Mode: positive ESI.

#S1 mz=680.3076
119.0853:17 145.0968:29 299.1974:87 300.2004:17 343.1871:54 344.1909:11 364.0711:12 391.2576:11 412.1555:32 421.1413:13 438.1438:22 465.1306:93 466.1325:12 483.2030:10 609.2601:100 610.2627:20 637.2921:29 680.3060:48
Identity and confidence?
By mass alone: 145.0968 C6H13N2O2+, 119.0853 C9H11+. It comes off at 9.9 min.

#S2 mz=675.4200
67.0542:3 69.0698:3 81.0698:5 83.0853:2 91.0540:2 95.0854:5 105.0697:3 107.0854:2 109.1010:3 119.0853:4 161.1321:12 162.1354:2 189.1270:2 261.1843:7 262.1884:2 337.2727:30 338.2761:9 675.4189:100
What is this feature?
Candidate ion formulas, none certain: C37H59N2O9+ 0.32. By mass alone: 161.1321 C12H17+, 119.0853 C9H11+, 109.1010 C8H13+, 107.0854 C8H11+, 105.0697 C8H9+, 95.0854 C7H11+, 91.0540 C7H7+, 83.0853 C6H11+, 81.0698 C6H9+, 69.0698 C5H9+, 67.0542 C5H7+. It comes off at 9.9 min.

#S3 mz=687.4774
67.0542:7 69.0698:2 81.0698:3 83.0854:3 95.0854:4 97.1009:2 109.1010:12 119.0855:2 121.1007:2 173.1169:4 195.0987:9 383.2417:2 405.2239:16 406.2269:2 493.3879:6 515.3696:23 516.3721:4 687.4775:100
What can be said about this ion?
Ion formula probably C39H68NaO8+. It comes off at 9.9 min.
Peaks: m/z 687.4775 C39H68NaO8+ precursor; m/z 515.3696 C30H52NaO5+; m/z 493.3879 C30H53O5+; m/z 405.2239 C21H34NaO6+; m/z 383.2417 C21H35O6+; m/z 195.0987 C9H16NaO3+; m/z 173.1169 C9H17O3+; m/z 121.1007 C9H13+; m/z 119.0855 C9H11+; m/z 109.1010 C8H13+; m/z 97.1009 C7H13+; m/z 95.0854 C7H11+; m/z 83.0854 C6H11+; m/z 81.0698 C6H9+; m/z 69.0698 C5H9+; m/z 67.0542 C5H7+

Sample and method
Species: Alternaria
Mass spectrometer: Q Exactive
Study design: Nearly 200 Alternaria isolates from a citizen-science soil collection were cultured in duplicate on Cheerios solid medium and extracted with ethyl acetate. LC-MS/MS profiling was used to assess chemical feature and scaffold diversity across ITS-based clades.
Extract: ethyl acetate
Material: fungal culture extract
Method: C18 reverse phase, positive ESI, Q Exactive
Time: 3 weeks
Study: Chemical and Genetic Fungal Diversity
